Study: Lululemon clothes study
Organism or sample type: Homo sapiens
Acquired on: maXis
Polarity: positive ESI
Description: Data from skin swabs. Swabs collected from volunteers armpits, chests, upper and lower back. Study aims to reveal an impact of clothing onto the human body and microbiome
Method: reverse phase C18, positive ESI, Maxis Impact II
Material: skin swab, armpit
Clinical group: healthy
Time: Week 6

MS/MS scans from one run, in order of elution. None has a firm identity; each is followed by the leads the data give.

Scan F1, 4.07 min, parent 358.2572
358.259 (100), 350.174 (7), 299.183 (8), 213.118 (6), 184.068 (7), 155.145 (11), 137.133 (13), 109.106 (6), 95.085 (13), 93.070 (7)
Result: Best ion formula, uncertain: C19H36NO5+. This scan alone may not settle the call.

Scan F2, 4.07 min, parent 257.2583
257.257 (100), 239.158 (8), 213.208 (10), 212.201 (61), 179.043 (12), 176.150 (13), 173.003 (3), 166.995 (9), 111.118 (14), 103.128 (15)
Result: [M+H]+ of C15H32N2O, probably N-[3-(dimethylamino)propyl]decanamide, CCCCCCCCCC(=O)NCCCN(C)C. This scan alone may not settle the call.
Peak assignments: m/z 257.257 C15H33N2O+ precursor; m/z 212.201 C13H26NO+ (loss of C2H7N); m/z 111.118 C8H15+ (loss of C7H18N2O)
Candidates for C15H32N2O [M+H]+, with the chance of each: N-[3-(dimethylamino)propyl]decanamide, CCCCCCCCCC(=O)NCCCN(C)C: 0.74; none of these: 0.26

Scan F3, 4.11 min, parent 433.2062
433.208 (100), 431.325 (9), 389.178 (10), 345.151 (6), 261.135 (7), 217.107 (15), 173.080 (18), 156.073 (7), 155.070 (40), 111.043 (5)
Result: Best ion formula, uncertain: C20H33O10+.
Peak assignments: m/z 433.208 C20H33O10+ precursor; m/z 389.178 C18H29O9+ (loss of C2H4O); m/z 345.151 C16H25O8+ (loss of C4H8O2); m/z 261.135 C12H21O6+ (loss of C8H12O4); m/z 217.107 C10H17O5+; m/z 173.080 C8H13O4+; m/z 155.070 C8H11O3+; m/z 111.043 C6H7O2+
Candidates for C20H32O10 [M+H]+, with the chance of each: 1,4,7,14,17,20-hexaoxacyclohexacosane-8,13,21,26-tetrone, O=C1CCCCC(=O)OCCOCCOC(=O)CCCCC(=O)OCCOCCO1: 0.49; none of these: 0.51

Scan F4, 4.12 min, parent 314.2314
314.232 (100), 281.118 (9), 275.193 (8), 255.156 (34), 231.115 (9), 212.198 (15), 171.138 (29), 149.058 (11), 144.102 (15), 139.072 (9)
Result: Best ion formula, uncertain: C17H32NO4+. This scan alone may not settle the call.

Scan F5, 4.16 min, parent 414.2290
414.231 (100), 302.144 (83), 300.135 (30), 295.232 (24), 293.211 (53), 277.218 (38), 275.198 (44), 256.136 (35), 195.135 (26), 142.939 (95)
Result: Unknown.

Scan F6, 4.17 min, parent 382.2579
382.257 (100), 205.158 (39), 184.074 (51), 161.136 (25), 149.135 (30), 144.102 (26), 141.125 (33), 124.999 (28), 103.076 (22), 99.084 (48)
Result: No annotation.

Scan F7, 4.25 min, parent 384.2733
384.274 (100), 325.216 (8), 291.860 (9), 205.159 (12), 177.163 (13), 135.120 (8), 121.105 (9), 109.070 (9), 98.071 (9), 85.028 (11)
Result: Best ion formula, uncertain: C21H38NO5+.

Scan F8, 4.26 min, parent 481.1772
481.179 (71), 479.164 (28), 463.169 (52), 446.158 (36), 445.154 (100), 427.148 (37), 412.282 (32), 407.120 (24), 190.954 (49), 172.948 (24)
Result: Mass differences fit H2O to 463.169, 2 H2O to 445.154, 3 H2O to 427.148.

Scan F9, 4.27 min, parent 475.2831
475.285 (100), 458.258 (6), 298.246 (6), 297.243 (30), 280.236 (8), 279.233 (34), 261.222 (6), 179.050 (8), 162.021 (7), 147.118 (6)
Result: Likely formula C23H42N2O6S ([M+H]+, ion C23H43N2O6S+). This scan alone may not settle the call.
Peak assignments: m/z 475.285 C23H43N2O6S+ precursor; m/z 458.258 C23H40NO6S+ (loss of NH3); m/z 297.243 C18H33O3+ (loss of C5H10N2O3S); m/z 279.233 C18H31O2+ (loss of C5H12N2O4S); m/z 162.021 C5H8NO3S+; m/z 147.118 C11H15+

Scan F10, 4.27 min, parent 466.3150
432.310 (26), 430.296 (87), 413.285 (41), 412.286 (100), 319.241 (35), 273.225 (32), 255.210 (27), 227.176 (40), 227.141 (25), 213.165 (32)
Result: [M+H]+ of C26H43NO6; a weak lead is glycocholic acid, CC(CCC(=O)NCC(=O)O)C1CCC2C3C(O)CC4CC(O)CCC4(C)C3CC(O)C12C or something close to it. Likely class: Steroids and steroid derivatives.
Peak assignments: m/z 430.296 C26H40NO4+ (loss of 2 H2O); m/z 412.286 C26H38NO3+ (loss of 3 H2O); m/z 319.241 C24H31+ (loss of C2H13NO6); m/z 255.210 C19H27+; m/z 227.141 C16H19O+; m/z 213.165 C16H21+

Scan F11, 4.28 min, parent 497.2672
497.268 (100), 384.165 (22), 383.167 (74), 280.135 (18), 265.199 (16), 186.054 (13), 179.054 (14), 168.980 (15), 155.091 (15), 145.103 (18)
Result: [M+H]+ of C25H40N2O6S; a weak lead is LTD4, CCCCCC=CCC=CC=CC=CC(SCC(N)C(=O)NCC(=O)O)C(O)CCCC(=O)O or something close to it. This scan alone may not settle the call.
Peak assignments: m/z 497.268 C25H41N2O6S+ precursor; m/z 384.165 C22H26NO3S+ (loss of C3H15NO3); m/z 280.135 C15H22NO2S+; m/z 186.054 C11H8NO2+; m/z 168.980 C3H5O6S+
Candidates for C25H40N2O6S [M+H]+, with the chance of each: LTD4, CCCCCC=CCC=CC=CC=CC(SCC(N)C(=O)NCC(=O)O)C(O)CCCC(=O)O: 0.51; 14,15-LTD4 (LMFA03020032), CCCCCC(O)C(C=CC=CC=CCC=CCCCC(=O)O)SCC(N)C(=O)NCC(=O)O: 0.06; none of these: 0.43

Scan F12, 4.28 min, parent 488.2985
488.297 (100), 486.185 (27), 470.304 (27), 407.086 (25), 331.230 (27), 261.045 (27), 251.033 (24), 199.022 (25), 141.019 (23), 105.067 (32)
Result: Composition C26H43NNaO6+; not identified further. This ion alone may not settle the call.

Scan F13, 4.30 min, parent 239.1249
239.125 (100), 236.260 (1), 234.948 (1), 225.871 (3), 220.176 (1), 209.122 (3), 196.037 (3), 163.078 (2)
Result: Best ion formula, uncertain: C13H19O4+. This scan alone may not settle the call.

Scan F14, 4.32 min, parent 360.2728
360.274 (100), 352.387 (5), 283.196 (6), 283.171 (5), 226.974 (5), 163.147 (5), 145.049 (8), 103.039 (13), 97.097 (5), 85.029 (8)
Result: Best ion formula, uncertain: C19H38NO5+. This scan alone may not settle the call.

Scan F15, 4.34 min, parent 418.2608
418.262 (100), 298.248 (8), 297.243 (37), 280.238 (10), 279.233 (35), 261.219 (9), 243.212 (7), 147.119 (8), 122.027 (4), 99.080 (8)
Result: Likely formula C21H39NO5S ([M+H]+, ion C21H40NO5S+). This scan alone may not settle the call.
Peak assignments: m/z 418.262 C21H40NO5S+ precursor; m/z 297.243 C18H33O3+ (loss of C3H7NO2S); m/z 279.233 C18H31O2+ (loss of C3H9NO3S); m/z 261.219 C18H29O+ (loss of C3H11NO4S); m/z 122.027 C3H8NO2S+; m/z 99.080 C6H11O+

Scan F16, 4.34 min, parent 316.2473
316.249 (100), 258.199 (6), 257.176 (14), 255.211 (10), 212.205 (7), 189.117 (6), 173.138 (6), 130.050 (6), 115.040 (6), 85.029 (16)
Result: Best ion formula, uncertain: C17H34NO4+.

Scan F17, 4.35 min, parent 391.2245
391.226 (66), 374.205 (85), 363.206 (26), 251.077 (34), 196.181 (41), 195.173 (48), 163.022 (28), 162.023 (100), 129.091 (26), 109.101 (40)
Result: No annotation.

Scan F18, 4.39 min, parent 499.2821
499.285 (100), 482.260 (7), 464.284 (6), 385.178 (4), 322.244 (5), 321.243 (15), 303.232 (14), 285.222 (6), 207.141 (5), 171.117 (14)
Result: Likely formula C25H42N2O6S ([M+H]+, ion C25H43N2O6S+). Likely class: Carboxylic acids and derivatives.
Peak assignments: m/z 499.285 C25H43N2O6S+ precursor; m/z 482.260 C25H40NO6S+ (loss of NH3); m/z 385.178 C18H29N2O5S+ (loss of C7H14O); m/z 207.141 C10H23O2S+; m/z 171.117 C13H15+
Candidates for C25H42N2O6S [M+H]+, with the chance of each: Leukotriene D-3, CCCCCCCCC=CC=CC=CC(SCC(N)C(=O)NCC(=O)O)C(O)CCCC(=O)O: 0.13; CCCCCC(O)C(C=CCCC=CCC=CCCCC(=O)O)SCC(N)C(=O)NCC(=O)O (in silico): 0.07; none of these: 0.80

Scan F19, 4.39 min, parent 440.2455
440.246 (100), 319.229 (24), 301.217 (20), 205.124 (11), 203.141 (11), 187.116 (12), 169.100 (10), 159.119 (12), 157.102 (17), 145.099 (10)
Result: Best ion formula, uncertain: C23H38NO5S+. This scan alone may not settle the call.
Peak assignments: m/z 440.246 C23H38NO5S+ precursor; m/z 203.141 C14H19O+; m/z 187.116 C10H19OS+; m/z 169.100 C13H13+; m/z 159.119 C9H19S+; m/z 157.102 C12H13+
Candidates for C23H37NO5S [M+H]+, with the chance of each: 14,15-LTE4 (LMFA03020033), CCCCCC(O)C(C=CC=CC=CCC=CCCCC(=O)O)SCC(N)C(=O)O: 0.22; none of these: 0.78

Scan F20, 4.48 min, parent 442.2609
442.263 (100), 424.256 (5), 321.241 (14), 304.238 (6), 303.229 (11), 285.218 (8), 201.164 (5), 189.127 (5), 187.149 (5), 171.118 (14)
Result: Likely formula C23H39NO5S ([M+H]+, ion C23H40NO5S+). This scan alone may not settle the call.
Peak assignments: m/z 442.263 C23H40NO5S+ precursor; m/z 424.256 C23H38NO4S+ (loss of H2O); m/z 321.241 C20H33O3+ (loss of C3H7NO2S); m/z 303.229 C20H31O2+ (loss of C3H9NO3S); m/z 201.164 C15H21+; m/z 189.127 C13H17O+; m/z 187.149 C14H19+; m/z 171.118 C13H15+

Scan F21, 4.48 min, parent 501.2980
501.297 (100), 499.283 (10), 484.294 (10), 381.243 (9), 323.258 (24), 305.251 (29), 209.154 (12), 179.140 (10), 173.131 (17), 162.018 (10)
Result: Best ion formula, uncertain: C25H45N2O6S+.
Peak assignments: m/z 501.297 C25H45N2O6S+ precursor; m/z 323.258 C20H35O3+ (loss of C5H10N2O3S); m/z 209.154 C13H21O2+; m/z 179.140 C7H19N2O3+; m/z 173.131 C13H17+
Candidates for C25H44N2O6S [M+H]+, with the chance of each: CCCCCCCCCCC=CC=CC(SCC(N)C(=O)NCC(=O)O)C(O)CCCC(=O)O: 0.29; none of these: 0.71

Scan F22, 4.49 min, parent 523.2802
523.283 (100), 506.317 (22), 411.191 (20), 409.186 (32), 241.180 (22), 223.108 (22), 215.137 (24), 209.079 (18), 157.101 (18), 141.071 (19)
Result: Best ion formula, uncertain: C25H44N2NaO6S+. This ion alone may not settle the call.
Peak assignments: m/z 157.101 C12H13+

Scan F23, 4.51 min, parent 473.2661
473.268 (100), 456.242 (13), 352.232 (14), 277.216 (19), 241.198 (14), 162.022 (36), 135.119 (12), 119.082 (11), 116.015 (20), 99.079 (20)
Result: Mass differences fit NH3 to 456.242. Fragments with one fitting formula: 135.119 C10H15+. Candidate ion formulas, none certain: C23H41N2O6S+ (score 0.36, explains 87%).

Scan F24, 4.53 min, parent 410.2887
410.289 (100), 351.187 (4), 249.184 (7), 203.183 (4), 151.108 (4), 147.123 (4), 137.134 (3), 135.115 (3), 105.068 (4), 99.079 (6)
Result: Likely formula C21H41NO5 ([M+Na]+, ion C21H41NNaO5+). This ion alone may not settle the call.
Peak assignments: m/z 410.289 C21H41NNaO5+ precursor; m/z 249.184 C14H26NaO2+ (loss of C7H15NO3); m/z 151.108 C8H16NaO+; m/z 137.134 C10H17+; m/z 99.079 C6H11O+

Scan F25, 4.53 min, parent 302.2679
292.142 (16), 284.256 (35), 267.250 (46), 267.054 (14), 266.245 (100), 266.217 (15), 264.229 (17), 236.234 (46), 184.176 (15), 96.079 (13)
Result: Best ion formula, uncertain: C17H36NO3+. This scan alone may not settle the call. Much of the strong signal is not assigned to this ion.

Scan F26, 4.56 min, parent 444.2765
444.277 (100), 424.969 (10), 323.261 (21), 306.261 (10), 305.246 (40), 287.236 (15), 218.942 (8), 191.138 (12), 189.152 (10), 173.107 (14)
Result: Not annotated.

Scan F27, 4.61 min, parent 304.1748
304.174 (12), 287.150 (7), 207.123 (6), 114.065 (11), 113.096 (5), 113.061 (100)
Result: [M+NH4]+ of C14H22O6; a weak lead is C=C(C)C(=O)OCCOCCOCCOC(=O)C(=C)C or something close to it.
Peak assignments: m/z 304.174 C14H26NO6+ precursor; m/z 287.150 C14H23O6+ (loss of NH3); m/z 207.123 C9H19O5+ (loss of C5H7NO); m/z 113.096 C7H13O+ (loss of C7H13NO5); m/z 113.061 C6H9O2+ (loss of C8H17NO4)
Candidates for C14H22O6 [M+NH4]+, with the chance of each: C=C(C)C(=O)OCCOCCOCCOC(=O)C(=C)C: 0.37; CC=CC(=O)OCCOCCOCCOC(=O)C=CC: 0.04; none of these: 0.59

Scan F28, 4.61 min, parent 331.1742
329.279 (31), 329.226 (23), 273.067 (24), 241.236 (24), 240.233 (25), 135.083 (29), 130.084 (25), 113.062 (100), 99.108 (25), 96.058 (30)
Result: Best ion formula, uncertain: C16H27O7+. This ion alone may not settle the call. Much of the strong signal is not assigned to this ion.

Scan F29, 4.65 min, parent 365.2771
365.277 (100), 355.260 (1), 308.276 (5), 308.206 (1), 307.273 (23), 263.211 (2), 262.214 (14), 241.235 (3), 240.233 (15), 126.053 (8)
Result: Likely Lauramidopropyl betaine, CCCCCCCCCCCC(=O)NCCC[N+](C)(C)CC(=O)[O-] or a close isomer (C19H38N2O3, [M+Na]+).
Peak assignments: m/z 365.277 C19H38N2NaO3+ precursor; m/z 262.214 C15H29NNaO+ (loss of C4H9NO2); m/z 240.233 C15H30NO+ (loss of C4H8NNaO2); m/z 126.053 C4H9NNaO2+
Candidates for C19H38N2O3 [M+Na]+, with the chance of each: Lauramidopropyl betaine, CCCCCCCCCCCC(=O)NCCC[N+](C)(C)CC(=O)[O-]: 0.89; none of these: 0.11

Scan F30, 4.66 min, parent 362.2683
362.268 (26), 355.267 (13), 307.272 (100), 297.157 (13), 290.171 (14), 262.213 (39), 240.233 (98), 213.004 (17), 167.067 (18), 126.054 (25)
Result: Best ion formula, uncertain: C22H36NO3+. Much of the strong signal is not assigned to this ion.
